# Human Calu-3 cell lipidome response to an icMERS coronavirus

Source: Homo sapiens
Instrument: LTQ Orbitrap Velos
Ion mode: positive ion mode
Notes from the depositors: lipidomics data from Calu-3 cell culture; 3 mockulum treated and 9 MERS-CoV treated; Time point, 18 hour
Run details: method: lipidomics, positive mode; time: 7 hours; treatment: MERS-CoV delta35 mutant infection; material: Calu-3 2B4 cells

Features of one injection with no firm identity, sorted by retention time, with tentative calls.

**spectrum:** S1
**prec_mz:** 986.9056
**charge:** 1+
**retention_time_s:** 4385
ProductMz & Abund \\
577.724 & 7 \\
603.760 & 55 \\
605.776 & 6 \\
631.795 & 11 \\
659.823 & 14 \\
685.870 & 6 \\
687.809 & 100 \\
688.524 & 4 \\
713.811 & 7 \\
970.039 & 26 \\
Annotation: Best ion formula, uncertain: C63H120NO6+.

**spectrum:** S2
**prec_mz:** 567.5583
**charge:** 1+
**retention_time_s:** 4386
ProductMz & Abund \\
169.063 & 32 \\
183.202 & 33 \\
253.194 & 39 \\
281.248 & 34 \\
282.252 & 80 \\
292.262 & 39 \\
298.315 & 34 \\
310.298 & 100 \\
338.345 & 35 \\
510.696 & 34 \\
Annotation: Best ion formula, uncertain: C39H71N2+. A better scan would help confirm this.

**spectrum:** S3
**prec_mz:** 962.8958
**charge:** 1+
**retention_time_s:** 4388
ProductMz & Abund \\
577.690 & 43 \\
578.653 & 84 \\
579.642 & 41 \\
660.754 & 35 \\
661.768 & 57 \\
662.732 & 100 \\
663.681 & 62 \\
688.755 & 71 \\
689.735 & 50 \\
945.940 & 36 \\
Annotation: Best ion formula, uncertain: C61H118NO6+. The selected precursor is its M+2 isotope peak.

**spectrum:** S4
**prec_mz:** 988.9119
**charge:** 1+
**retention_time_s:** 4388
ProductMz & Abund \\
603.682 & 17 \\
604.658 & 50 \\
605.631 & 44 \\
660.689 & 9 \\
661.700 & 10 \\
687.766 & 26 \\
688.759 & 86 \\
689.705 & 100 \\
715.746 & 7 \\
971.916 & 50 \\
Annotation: Best ion formula, uncertain: C63H120NO6+. The selected precursor is its M+2 isotope peak.

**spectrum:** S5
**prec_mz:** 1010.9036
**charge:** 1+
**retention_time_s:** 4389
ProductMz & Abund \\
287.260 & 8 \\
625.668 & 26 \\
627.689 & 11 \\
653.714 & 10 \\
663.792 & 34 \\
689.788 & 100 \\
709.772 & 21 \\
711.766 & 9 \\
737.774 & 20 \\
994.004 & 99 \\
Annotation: Best ion formula, uncertain: C65H120NO6+.

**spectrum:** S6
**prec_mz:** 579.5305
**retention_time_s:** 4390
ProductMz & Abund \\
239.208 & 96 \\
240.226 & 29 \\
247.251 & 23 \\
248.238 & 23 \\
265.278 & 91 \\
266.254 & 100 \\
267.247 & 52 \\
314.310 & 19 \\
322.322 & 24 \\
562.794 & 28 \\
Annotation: Best ion formula, uncertain: C37H71O4+. A better scan would help confirm this.

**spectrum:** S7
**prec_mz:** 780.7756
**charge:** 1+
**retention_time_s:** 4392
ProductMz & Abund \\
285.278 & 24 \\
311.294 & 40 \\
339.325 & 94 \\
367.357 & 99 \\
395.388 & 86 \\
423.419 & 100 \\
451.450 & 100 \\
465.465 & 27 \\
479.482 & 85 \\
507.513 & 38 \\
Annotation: Best ion formula, uncertain: C50H102NO4+.
Fragment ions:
- 507.513 C34H67O2+
- 479.482 C32H63O2+
- 465.465 C31H61O2+
- 451.450 C30H59O2+
- 423.419 C28H55O2+
- 395.388 C26H51O2+
- 367.357 C24H47O2+
- 339.325 C22H43O2+
- 311.294 C20H39O2+
- 285.278 C18H37O2+

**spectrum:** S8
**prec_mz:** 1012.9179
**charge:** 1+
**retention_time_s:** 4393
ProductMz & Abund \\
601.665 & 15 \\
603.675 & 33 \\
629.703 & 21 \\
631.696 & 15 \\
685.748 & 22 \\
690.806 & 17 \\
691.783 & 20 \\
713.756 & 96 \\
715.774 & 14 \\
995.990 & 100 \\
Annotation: Ion formula C65H122NO6+; adduct and structure open. A better scan would help confirm this.

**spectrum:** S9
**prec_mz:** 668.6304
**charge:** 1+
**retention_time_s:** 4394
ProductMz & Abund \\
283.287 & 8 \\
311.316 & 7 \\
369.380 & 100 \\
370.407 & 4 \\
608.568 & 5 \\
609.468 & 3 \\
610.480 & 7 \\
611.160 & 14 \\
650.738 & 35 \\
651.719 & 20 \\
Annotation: Ion formula C45H82NO2+; adduct and structure open. A better scan would help confirm this. Much of the strong signal is not assigned to this ion.

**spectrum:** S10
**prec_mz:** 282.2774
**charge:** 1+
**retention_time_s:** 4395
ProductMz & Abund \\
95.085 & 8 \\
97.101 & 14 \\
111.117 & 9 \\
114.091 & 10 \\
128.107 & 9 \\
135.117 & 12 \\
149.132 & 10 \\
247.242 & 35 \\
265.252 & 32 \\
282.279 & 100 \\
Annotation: Tentatively the lipid FA 18:1 amide (C18H35NO, [M+H]+).
Fragment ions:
- 282.279 precursor
- 265.252 C18H33O+ (loss of NH3)
- 247.242 C18H31+ (loss of H2O + NH3)
- 149.132 C11H17+
- 135.117 C10H15+
- 128.107 C7H14NO+
- 114.091 C6H12NO+
- 111.117 C8H15+
- 97.101 C7H13+
- 95.085 C7H11+

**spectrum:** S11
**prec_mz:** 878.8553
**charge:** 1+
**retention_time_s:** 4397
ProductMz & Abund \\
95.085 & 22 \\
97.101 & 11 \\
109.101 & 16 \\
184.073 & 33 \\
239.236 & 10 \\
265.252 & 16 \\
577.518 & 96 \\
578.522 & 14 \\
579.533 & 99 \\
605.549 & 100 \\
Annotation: By mass alone: 109.101 C8H13+, 97.101 C7H13+, 95.085 C7H11+.

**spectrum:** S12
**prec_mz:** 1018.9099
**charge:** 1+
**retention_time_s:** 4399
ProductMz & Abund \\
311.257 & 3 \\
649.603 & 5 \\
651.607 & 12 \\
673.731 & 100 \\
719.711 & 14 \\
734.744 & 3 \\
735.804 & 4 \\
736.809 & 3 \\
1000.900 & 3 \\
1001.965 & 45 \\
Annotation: Best ion formula, uncertain: C67H120NO5+. A better scan would help confirm this.

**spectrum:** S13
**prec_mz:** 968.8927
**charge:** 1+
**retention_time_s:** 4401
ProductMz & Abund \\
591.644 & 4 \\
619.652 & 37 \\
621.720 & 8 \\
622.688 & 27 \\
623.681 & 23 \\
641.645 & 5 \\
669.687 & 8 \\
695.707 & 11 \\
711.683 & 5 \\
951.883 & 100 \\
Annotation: Best ion formula, uncertain: C63H118NO5+. A better scan would help confirm this.

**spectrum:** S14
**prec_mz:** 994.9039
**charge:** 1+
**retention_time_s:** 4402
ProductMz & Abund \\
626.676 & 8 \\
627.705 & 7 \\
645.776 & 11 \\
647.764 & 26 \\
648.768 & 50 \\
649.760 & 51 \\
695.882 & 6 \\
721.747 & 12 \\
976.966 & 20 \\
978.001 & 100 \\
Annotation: Best ion formula, uncertain: C65H118NO5+. The selected precursor is its M+2 isotope peak.

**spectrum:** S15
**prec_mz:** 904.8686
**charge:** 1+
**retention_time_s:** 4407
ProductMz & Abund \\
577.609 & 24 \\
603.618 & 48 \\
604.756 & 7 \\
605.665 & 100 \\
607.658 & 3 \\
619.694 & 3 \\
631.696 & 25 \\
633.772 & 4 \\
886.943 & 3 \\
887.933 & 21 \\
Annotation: Best ion formula, uncertain: C58H114NO5+. A better scan would help confirm this.

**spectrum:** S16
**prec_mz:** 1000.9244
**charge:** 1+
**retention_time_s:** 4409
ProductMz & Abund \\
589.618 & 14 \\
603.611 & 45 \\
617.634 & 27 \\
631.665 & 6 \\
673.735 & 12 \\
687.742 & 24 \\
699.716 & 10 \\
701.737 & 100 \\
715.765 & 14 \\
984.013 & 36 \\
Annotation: Best ion formula, uncertain: C64H122NO6+. A better scan would help confirm this.

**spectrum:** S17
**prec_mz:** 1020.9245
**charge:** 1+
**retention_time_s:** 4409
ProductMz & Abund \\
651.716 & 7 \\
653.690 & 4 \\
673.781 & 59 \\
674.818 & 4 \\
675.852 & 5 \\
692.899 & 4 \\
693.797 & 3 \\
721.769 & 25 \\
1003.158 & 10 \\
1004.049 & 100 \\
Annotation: Best ion formula, uncertain: C67H122NO5+. A better scan would help confirm this.

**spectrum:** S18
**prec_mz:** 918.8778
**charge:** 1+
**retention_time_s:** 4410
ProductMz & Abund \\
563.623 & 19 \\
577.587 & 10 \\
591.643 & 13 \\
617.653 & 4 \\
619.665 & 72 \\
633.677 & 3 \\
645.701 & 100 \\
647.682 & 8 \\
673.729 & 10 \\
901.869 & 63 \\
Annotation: Best ion formula, uncertain: C59H116NO5+. A better scan would help confirm this.

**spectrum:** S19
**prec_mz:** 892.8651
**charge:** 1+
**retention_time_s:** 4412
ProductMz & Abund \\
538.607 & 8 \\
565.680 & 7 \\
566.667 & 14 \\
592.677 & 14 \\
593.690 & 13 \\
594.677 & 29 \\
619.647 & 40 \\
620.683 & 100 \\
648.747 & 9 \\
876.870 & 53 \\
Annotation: Best ion formula, uncertain: C57H114NO5+.

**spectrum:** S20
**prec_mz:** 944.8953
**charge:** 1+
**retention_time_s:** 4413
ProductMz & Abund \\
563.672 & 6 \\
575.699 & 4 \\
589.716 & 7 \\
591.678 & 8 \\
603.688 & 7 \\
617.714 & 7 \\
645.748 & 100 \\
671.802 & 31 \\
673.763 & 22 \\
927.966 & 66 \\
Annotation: Best ion formula, uncertain: C61H118NO5+. A better scan would help confirm this.

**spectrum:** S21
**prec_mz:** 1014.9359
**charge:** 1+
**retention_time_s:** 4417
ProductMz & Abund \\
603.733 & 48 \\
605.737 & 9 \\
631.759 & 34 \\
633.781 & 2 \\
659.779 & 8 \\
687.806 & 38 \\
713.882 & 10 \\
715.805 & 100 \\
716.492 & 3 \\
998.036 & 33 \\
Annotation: Best ion formula, uncertain: C65H124NO6+. A better scan would help confirm this.

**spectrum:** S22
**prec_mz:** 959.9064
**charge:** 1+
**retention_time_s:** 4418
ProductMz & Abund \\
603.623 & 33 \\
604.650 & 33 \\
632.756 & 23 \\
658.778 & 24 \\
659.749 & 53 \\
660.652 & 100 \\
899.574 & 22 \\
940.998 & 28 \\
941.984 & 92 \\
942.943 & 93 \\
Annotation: Best ion formula, uncertain: C61H119N2O5+. This ion alone may not settle the call.

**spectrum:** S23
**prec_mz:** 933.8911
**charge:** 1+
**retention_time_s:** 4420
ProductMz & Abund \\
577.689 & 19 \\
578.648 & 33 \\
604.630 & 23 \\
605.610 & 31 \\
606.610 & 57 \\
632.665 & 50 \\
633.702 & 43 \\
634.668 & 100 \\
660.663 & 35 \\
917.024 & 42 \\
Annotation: Best ion formula, uncertain: C59H117N2O5+. A better scan would help confirm this.

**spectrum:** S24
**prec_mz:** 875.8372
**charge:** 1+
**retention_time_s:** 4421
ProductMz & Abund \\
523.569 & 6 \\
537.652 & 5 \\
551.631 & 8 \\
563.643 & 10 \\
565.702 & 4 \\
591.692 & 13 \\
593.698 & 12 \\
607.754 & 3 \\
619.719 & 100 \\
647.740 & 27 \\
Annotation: Ion formula C57H111O5+; adduct and structure open. A better scan would help confirm this.

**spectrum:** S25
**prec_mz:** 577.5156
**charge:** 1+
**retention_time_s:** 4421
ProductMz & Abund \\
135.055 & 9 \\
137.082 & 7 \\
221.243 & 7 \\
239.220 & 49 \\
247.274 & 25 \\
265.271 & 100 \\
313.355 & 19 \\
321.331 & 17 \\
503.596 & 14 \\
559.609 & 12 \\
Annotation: Ion formula C37H69O4+; adduct and structure open. A better scan would help confirm this.

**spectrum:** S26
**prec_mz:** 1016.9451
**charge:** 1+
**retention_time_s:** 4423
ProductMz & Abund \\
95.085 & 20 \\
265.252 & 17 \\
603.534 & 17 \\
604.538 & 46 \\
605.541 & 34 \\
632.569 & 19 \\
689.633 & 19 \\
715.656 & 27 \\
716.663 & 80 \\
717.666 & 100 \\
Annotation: Best ion formula, uncertain: C65H124NO6+. The selected precursor is its M+2 isotope peak.

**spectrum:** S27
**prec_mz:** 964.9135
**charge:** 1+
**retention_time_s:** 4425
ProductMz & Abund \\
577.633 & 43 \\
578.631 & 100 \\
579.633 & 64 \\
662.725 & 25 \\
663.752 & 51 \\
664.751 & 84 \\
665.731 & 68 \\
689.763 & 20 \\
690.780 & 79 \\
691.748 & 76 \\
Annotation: Best ion formula, uncertain: C61H120NO6+. The selected precursor is its M+2 isotope peak.

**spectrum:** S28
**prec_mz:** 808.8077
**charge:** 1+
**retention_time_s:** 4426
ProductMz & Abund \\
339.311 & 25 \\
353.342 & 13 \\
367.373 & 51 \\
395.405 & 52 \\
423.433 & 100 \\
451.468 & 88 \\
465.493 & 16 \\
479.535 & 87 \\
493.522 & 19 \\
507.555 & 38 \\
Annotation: Best ion formula, uncertain: C52H106NO4+. A better scan would help confirm this. Much of the strong signal is not assigned to this ion.

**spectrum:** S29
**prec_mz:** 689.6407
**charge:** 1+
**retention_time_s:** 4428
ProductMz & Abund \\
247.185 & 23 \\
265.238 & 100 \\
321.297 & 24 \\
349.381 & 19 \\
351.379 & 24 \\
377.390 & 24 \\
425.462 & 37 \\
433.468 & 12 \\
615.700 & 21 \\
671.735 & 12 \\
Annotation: Best ion formula, uncertain: C45H85O4+. A better scan would help confirm this.

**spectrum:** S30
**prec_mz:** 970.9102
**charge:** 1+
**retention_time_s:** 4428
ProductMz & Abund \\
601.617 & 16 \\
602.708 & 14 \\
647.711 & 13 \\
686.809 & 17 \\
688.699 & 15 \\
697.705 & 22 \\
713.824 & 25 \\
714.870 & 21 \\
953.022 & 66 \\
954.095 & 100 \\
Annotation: Best ion formula, uncertain: C63H120NO5+. A better scan would help confirm this.

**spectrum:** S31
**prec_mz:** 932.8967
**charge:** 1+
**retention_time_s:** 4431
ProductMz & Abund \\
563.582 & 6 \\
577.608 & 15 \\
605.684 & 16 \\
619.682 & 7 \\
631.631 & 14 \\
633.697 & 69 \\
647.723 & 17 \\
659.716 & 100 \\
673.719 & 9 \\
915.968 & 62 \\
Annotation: Ion formula C60H118NO5+; adduct and structure open. A better scan would help confirm this.

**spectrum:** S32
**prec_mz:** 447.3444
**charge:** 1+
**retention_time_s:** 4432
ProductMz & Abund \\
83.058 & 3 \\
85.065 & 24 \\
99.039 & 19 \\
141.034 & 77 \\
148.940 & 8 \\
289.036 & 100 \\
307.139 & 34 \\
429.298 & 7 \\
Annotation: Best ion formula, uncertain: C28H47O4+. A better scan would help confirm this. Much of the strong signal is not assigned to this ion.

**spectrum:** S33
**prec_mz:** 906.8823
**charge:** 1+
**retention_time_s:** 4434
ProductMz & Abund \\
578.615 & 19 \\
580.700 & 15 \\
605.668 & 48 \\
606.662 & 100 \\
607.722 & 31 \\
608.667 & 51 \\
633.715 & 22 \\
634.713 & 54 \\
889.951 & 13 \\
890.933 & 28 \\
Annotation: Best ion formula, uncertain: C58H116NO5+. A better scan would help confirm this.

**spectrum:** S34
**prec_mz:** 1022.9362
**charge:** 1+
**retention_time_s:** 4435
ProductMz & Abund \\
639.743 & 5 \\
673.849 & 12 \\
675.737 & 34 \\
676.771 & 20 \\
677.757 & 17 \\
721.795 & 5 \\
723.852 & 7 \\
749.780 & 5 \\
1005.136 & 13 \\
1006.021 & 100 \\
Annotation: Best ion formula, uncertain: C67H122NO5+. The selected precursor is its M+2 isotope peak.
